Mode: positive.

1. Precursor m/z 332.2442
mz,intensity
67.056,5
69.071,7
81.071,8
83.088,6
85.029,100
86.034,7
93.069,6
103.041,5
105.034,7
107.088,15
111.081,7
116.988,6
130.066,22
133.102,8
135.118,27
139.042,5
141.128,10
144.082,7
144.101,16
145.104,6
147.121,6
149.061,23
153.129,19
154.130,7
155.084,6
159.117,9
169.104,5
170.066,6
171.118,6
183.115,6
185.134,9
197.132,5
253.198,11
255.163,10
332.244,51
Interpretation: Tentatively the lipid CAR 10:0;O (C17H33NO5, [M+H]+). Confidence 0.56. RT 224 s.
Peak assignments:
332.244 C17H34NO5+ precursor
255.163 C14H23O4+ (C3H11NO lost)
185.134 C14H17+
171.118 C13H15+
153.129 C10H17O+
149.061 C9H9O2+
144.082 C10H10N+
141.128 C9H17O+
135.118 C10H15+
133.102 C10H13+
130.066 C9H8N+
111.081 C7H11O+
105.034 C7H5O+
103.041 C4H7O3+
93.069 C7H9+
85.029 C4H5O2+
81.071 C6H9+
69.071 C5H9+
67.056 C5H7+

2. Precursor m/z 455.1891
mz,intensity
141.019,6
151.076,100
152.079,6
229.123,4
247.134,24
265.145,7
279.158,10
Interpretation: Losses from the precursor: C6H8O6 to 279.158. Formula candidates: C17H31N2O12+ (score 0.18, explains 87%). RT 225 s.

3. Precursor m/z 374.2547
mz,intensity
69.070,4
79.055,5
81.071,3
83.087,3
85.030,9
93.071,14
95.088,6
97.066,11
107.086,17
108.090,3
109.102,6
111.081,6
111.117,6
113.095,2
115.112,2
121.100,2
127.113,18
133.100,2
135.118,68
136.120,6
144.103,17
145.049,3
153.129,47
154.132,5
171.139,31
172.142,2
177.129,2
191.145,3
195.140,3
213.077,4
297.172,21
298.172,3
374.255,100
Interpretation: Likely formula C19H35NO6 ([M+H]+, ion C19H36NO6+). Confidence 0.80. RT 226 s.
Peak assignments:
374.255 C19H36NO6+ precursor
297.172 C16H25O5+ (C3H11NO lost)
191.145 C13H19O+
171.139 C10H19O2+
153.129 C10H17O+
144.103 C7H14NO2+
135.118 C10H15+
127.113 C8H15O+
111.117 C8H15+
111.081 C7H11O+
109.102 C8H13+
107.086 C8H11+
97.066 C6H9O+
95.088 C7H11+
93.071 C7H9+
85.030 C4H5O2+
83.087 C6H11+
81.071 C6H9+
79.055 C6H7+
69.070 C5H9+
Possible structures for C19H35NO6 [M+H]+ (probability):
CCCCCC(O)C1CCC(CC(=O)OC(CC(=O)[O-])C[N+](C)(C)C)O1 (in silico) 0.12
something else 0.88

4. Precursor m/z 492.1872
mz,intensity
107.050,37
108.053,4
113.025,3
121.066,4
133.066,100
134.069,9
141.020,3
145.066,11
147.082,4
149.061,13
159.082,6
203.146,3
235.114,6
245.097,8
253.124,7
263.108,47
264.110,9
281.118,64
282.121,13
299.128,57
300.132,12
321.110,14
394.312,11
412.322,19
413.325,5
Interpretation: [M+NH4]+ of C24H26O10; a weak lead is Enterolactone 3''-glucuronide, O=C1OCC(Cc2cccc(OC3OC(C(=O)O)C(O)C(O)C3O)c2)C1Cc1cccc(O)c1 or something close to it. Confidence 0.51. RT 227 s.
Peak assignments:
299.128 C18H19O4+
281.118 C18H17O3+
263.108 C18H15O2+
253.124 C17H17O2+
245.097 C18H13O+
235.114 C17H15O+
159.082 C11H11O+
149.061 C9H9O2+
145.066 C10H9O+
133.066 C9H9O+
107.050 C7H7O+
Possible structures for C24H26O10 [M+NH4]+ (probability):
Enterolactone 3''-glucuronide, O=C1OCC(Cc2cccc(OC3OC(C(=O)O)C(O)C(O)C3O)c2)C1Cc1cccc(O)c1 0.26
Enterolactone 3'-glucuronide, O=C1OCC(Cc2cccc(O)c2)C1Cc1cccc(OC2OC(C(=O)O)C(O)C(O)C2O)c1 0.24
something else 0.50

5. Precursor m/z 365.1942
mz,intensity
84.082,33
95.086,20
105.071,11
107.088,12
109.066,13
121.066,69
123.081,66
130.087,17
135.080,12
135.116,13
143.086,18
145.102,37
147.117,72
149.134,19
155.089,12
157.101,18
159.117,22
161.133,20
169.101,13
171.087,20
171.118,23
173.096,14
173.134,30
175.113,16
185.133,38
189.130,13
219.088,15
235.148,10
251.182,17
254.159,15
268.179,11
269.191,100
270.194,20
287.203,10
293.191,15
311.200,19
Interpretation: Likely formula C16H32N2O3S2 ([M+H]+, ion C16H33N2O3S2+). This scan alone may not settle the call. Confidence 0.72. RT 229 s.
Peak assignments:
293.191 C13H29N2O3S+ (C3H4S lost)
254.159 C14H24NOS+
251.182 C11H27N2O2S+
235.148 C10H23N2O2S+
219.088 C10H19OS2+
189.130 C13H17O+
185.133 C14H17+
175.113 C12H15O+
173.134 C13H17+
173.096 C12H13O+
171.118 C13H15+
161.133 C12H17+
155.089 C9H15S+
149.134 C11H17+
145.102 C11H13+
143.086 C11H11+
135.080 C9H11O+
130.087 C6H12NO2+
123.081 C8H11O+
121.066 C8H9O+
109.066 C7H9O+
107.088 C8H11+
105.071 C8H9+
95.086 C7H11+
84.082 C5H10N+
Possible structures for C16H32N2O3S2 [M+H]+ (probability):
CSCCC(CCCCC(=O)NCCCCC(N)C(=O)O)SC (in silico) 0.13
something else 0.87

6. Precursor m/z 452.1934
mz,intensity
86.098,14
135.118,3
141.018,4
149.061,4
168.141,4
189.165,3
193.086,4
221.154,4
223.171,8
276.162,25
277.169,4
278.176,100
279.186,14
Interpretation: Tentative composition C22H30NO9+. Confidence 0.80. RT 230 s.
Peak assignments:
278.176 C16H24NO3+
276.162 C16H22NO3+
223.171 C14H23O2+
193.086 C11H13O3+
141.018 C6H5O4+
86.098 C5H12N+

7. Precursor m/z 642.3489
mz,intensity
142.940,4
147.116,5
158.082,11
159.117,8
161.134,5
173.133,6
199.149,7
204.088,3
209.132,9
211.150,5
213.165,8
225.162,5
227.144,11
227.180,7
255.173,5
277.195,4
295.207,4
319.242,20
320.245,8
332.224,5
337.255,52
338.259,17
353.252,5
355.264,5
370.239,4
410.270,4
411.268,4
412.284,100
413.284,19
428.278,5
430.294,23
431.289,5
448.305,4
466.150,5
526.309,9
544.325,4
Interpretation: [M+H]+ of C32H51NO12; a weak lead is CC(CCC(=O)NCC(=O)O)C1CCC2C3C(O)CC4CC(OC5OC(C(=O)O)C(O)C(O)C5O)CCC4(C)C3CC(O)C12C or something close to it. Confidence 0.52. RT 231 s.
Peak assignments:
526.309 C27H44NO9+
413.284 C30H37O+
355.264 C24H35O2+
353.252 C24H33O2+
337.255 C24H33O+
332.224 C20H30NO3+
319.242 C24H31+
295.207 C21H27O+
227.180 C17H23+
227.144 C16H19O+
213.165 C16H21+
211.150 C16H19+
199.149 C15H19+
173.133 C13H17+
161.134 C12H17+
159.117 C12H15+
158.082 C7H12NO3+
Possible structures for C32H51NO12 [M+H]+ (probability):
CC(CCC(=O)NCC(=O)O)C1CCC2C3C(O)CC4CC(OC5OC(C(=O)O)C(O)C(O)C5O)CCC4(C)C3CC(O)C12C 0.18
CC(CCC(=O)NCC(=O)O)C1CCC2C3CCC4CC(OC5OC(C(=O)O)C(O)C(O)C5O)CC(O)C4(C)C3CC(O)C12C 0.04
CC(CCC(=O)NCC(=O)O)C1CCC2C3C(O)CC4CC(O)CCC4(C)C3CC(OC3OC(C(=O)O)C(O)C(O)C3O)C12C (in silico) 0.03
something else 0.75

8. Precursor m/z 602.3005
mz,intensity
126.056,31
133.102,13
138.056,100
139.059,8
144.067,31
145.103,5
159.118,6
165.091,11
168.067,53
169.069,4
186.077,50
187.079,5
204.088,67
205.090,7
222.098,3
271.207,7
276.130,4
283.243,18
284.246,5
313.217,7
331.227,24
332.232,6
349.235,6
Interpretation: Tentative composition C29H48NO10S+. Confidence 0.61. RT 231 s.
Peak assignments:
331.227 C21H31O3+
313.217 C21H29O2+
283.243 C21H31+
271.207 C19H27O+
204.088 C8H14NO5+
186.077 C8H12NO4+
168.067 C8H10NO3+
165.091 C10H13O2+
159.118 C12H15+
145.103 C11H13+
144.067 C6H10NO3+
138.056 C7H8NO2+
133.102 C10H13+
126.056 C6H8NO2+

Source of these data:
Sample origin: Homo sapiens
Acquired on: maXis
Study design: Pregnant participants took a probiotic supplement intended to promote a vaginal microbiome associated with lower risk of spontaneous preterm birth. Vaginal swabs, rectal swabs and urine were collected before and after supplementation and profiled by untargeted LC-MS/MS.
Material: urine
Method: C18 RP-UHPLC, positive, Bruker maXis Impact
Clinical group: pregnant
Treatment: after probiotic supplement
Dataset: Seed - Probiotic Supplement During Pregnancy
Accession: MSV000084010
